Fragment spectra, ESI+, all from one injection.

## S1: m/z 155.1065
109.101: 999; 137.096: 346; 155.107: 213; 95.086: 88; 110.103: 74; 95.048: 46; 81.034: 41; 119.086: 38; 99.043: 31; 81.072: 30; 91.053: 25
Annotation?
Likely formula C9H14O2 ([M+H]+, ion C9H15O2+). This scan alone may not settle the call. Estimated probability 0.91. RT 3.8 min.
Peak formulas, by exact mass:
m/z 95.048 C6H7O+
m/z 95.086 C7H11+
m/z 109.101 C8H13+
m/z 137.096 C9H13O+
m/z 155.107 C9H15O2+ (precursor)
Candidates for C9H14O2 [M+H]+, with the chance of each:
4-methyl-2-propan-2-yl-2,3-dihydropyran-6-one, CC1=CC(=O)OC(C(C)C)C1 (34%)
2-nonen-4-olide, CCCCCC1C=CC(=O)O1 (14%)
2-butan-2-yl-2,3-dihydropyran-6-one, CCC(C)C1CC=CC(=O)O1 (3%)
2-butyl-3-methyl-2H-furan-5-one, CCCCC1OC(=O)C=C1C (3%)
2-(3-methylcyclohexen-1-yl)acetic acid, CC1C=C(CC(=O)O)CCC1 (3%)
something else (43%)

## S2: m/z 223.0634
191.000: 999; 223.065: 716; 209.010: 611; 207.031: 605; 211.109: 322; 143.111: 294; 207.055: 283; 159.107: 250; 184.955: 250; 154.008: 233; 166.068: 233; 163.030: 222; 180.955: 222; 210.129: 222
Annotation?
Best ion formula, uncertain: C9H19S3+. This scan alone may not settle the call. Much of the strong signal is not assigned to this ion. RT 3.8 min.

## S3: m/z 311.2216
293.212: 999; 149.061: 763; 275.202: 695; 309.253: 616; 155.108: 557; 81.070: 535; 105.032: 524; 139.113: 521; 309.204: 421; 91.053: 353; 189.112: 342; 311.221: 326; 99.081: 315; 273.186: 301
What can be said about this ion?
Likely formula C18H30O4 ([M+H]+, ion C18H31O4+). RT 3.7 min.

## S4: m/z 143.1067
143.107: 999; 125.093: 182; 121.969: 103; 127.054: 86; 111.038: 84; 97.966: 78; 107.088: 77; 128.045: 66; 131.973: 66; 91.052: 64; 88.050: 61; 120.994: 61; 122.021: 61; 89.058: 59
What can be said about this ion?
The ion is C8H15O2+. RT 3.8 min.

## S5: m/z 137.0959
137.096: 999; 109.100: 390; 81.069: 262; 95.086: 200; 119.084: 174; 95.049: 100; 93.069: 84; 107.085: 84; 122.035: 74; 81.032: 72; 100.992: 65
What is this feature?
Likely formula C9H12O ([M+H]+, ion C9H13O+). Estimated probability 0.73. RT 3.8 min.
Peak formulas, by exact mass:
m/z 81.069 C6H9+
m/z 95.049 C6H7O+
m/z 95.086 C7H11+
m/z 107.085 C8H11+
m/z 109.100 C8H13+
m/z 137.096 C9H13O+ (precursor)

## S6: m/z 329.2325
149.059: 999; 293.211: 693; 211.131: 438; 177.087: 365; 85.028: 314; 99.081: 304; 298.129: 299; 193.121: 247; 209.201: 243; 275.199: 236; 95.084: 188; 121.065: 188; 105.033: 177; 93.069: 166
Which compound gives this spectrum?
Best ion formula, uncertain: C18H33O5+. Estimated probability 0.89. RT 3.8 min.
Peak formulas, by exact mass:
m/z 85.028 C4H5O2+
m/z 99.081 C6H11O+
m/z 105.033 C7H5O+
m/z 121.065 C8H9O+
m/z 149.059 C9H9O2+
m/z 293.211 C18H29O3+
Candidates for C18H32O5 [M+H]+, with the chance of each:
CCCCCC1CCCCCC(O)CC(O)C(O)C=CC(=O)O1 (10%)
something else (90%)

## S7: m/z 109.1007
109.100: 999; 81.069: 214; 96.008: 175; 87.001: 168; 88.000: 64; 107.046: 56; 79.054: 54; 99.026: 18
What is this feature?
The ion is C8H13+. This scan alone may not settle the call. RT 3.8 min.

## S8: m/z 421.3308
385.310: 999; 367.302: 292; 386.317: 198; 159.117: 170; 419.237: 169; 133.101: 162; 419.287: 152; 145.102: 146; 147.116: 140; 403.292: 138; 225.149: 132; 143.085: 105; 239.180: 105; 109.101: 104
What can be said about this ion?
[M+H]+ of C26H44O4; best candidate, uncertain: Obeticholic acid, CCC1C(O)C2C3CCC(C(C)CCC(=O)O)C3(C)CCC2C2(C)CCC(O)CC12. Likely class: Steroids and steroid derivatives. Estimated probability 0.58. RT 3.9 min.
Peak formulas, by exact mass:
m/z 109.101 C8H13+
m/z 133.101 C10H13+
m/z 143.085 C11H11+
m/z 145.102 C11H13+
m/z 147.116 C11H15+
m/z 159.117 C12H15+
m/z 225.149 C13H21O3+
m/z 385.310 C26H41O2+
Candidates, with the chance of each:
Obeticholic acid, CCC1C(O)C2C3CCC(C(C)CCC(=O)O)C3(C)CCC2C2(C)CCC(O)CC12 as [M+H]+ (58%)
CC(CC(C)C1CCC2C3C(O)C(C)C4CC(O)CCC4(C)C3CCC12C)C(=O)O as [M+H]+ (8%)
CC(CCCC(C)(C)O)C1CCC2C(=CC=C3CC(O)C(O)C(O)C3)CCCC21C as [M+H]+ (8%)
CC(CCC(O)CCO)C1CCC2C3C(O)CC4CC(O)CCC4(C)C3CC(O)C12C as [M+H-H2O]+ (4%)
something else (22%)

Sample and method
Source: Homo sapiens
Instrument: maXis
Extract: ethanol extraction
Material: stool
Recent antibiotic use: <1 month
Dataset: CMI - UVA Fecal Metabolomics 10.11.2018
